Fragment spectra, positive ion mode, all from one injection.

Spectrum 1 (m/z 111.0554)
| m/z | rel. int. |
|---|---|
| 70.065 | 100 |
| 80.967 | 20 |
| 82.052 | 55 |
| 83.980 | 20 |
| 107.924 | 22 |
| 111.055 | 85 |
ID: Best ion formula, uncertain: C5H7N2O+. Eluted at 10.5 min.

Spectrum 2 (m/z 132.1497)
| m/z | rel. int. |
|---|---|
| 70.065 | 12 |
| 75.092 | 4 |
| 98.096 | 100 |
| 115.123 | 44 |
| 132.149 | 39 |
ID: Bis(3-aminopropyl)amine, NCCCNCCCN; C6H17N3, [M+H]+. No standard was run. Much of the strong signal is not assigned to this ion. Eluted at 10.7 min.

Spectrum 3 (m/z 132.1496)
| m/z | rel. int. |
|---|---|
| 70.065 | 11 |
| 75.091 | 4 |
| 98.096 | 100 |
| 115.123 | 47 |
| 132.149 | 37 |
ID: Bis(3-aminopropyl)amine, NCCCNCCCN; C6H17N3, [M+H]+. No standard was run. Much of the strong signal is not assigned to this ion. Eluted at 11.3 min.

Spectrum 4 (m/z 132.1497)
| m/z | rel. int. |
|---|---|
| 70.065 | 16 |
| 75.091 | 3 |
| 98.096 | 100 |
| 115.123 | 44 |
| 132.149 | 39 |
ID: Bis(3-aminopropyl)amine, NCCCNCCCN; C6H17N3, [M+H]+. No standard was run. Much of the strong signal is not assigned to this ion. Eluted at 12.1 min.

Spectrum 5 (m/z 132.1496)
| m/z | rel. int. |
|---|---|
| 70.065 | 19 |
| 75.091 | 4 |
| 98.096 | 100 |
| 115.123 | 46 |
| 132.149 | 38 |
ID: Bis(3-aminopropyl)amine, NCCCNCCCN; C6H17N3, [M+H]+. No standard was run. Eluted at 13.0 min.

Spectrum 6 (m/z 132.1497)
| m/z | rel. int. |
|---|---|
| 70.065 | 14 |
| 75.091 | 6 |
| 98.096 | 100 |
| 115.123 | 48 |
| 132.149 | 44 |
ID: Bis(3-aminopropyl)amine, NCCCNCCCN; C6H17N3, [M+H]+. No standard was run. Eluted at 13.6 min.

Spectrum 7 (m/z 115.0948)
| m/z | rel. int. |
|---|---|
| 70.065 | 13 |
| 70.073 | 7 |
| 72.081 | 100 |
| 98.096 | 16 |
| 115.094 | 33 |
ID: [M+H]+ of C6H11NO; best candidate, uncertain: Caprolactam, OC1=NCCCCC1. What was isolated is the M+1 isotope of that ion. Eluted at 13.7 min.

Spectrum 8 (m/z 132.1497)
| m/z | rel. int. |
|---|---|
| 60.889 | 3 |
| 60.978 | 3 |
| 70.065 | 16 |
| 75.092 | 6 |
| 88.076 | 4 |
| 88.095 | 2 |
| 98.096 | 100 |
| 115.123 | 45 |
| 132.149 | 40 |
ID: Bis(3-aminopropyl)amine, NCCCNCCCN; C6H17N3, [M+H]+. No standard was run. Eluted at 14.7 min.

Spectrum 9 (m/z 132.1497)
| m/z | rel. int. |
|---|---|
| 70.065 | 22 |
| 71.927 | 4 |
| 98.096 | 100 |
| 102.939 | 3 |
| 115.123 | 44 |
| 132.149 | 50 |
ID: Bis(3-aminopropyl)amine, NCCCNCCCN; C6H17N3, [M+H]+. No standard was run. Eluted at 15.1 min.

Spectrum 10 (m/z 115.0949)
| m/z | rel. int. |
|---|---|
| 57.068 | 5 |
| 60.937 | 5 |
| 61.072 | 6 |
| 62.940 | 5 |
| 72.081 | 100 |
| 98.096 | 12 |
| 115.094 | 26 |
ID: Formula: undetermined. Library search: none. Eluted at 15.4 min.

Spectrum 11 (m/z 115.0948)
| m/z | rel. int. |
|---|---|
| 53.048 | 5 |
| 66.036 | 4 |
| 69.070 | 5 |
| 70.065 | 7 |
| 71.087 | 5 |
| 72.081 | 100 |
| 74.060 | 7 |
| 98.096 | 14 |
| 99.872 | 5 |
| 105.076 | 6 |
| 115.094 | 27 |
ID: [M+H]+ of C6H11NO; best candidate, uncertain: Caprolactam, OC1=NCCCCC1. What was isolated is the M+1 isotope of that ion. Eluted at 15.9 min.

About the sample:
Mass spectrometer: Thermo Fusion
Run type: standard
Material: metabolite standards
Method: positive ion mode
Data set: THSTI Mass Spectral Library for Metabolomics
